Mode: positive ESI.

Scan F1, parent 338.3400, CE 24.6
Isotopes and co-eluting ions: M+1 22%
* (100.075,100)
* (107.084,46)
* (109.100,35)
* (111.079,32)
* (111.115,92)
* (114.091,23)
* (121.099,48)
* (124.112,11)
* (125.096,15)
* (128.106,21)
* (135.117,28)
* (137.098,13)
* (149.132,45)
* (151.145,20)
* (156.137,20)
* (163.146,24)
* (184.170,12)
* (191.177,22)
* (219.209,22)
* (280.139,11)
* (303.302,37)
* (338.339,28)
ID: Neutral losses: H2O + NH3 to 303.302. Assigned ions: 303.302 C22H39+, 121.099 C9H13+, 111.079 C7H11O+, 109.100 C8H13+, 107.084 C8H11+, 100.075 C5H10NO+. A weak lead: FA 22:1 amide, C22H43NO, [M+H]+. Observed at 14.1 min.

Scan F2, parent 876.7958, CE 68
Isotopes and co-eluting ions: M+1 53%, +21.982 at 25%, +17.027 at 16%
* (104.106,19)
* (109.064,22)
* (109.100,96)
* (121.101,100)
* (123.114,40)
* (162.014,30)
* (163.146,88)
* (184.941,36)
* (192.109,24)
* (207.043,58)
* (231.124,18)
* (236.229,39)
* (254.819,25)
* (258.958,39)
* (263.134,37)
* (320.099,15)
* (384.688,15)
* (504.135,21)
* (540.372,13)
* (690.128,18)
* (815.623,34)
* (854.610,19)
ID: Assigned ions: 163.146 C12H19+, 109.100 C8H13+, 109.064 C7H9O+. Best ion formula, uncertain: C55H106NO6+. Observed at 14.1 min.

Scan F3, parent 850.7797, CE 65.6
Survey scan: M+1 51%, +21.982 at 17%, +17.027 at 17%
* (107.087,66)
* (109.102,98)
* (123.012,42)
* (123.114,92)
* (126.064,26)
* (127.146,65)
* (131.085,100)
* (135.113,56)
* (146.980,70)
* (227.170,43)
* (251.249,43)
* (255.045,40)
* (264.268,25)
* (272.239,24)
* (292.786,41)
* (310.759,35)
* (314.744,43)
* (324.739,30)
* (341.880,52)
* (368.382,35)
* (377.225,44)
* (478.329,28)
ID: Best ion formula, uncertain: C53H104NO6+. A better scan would help confirm this. Some main peaks are unassigned, so the spectrum may be mixed. Observed at 14.1 min.

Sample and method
Source: Homo sapiens
Mass spectrometer: Agilent 6550 QTOF
Method: RPLC positive mode
Material: follicular fluid
Sample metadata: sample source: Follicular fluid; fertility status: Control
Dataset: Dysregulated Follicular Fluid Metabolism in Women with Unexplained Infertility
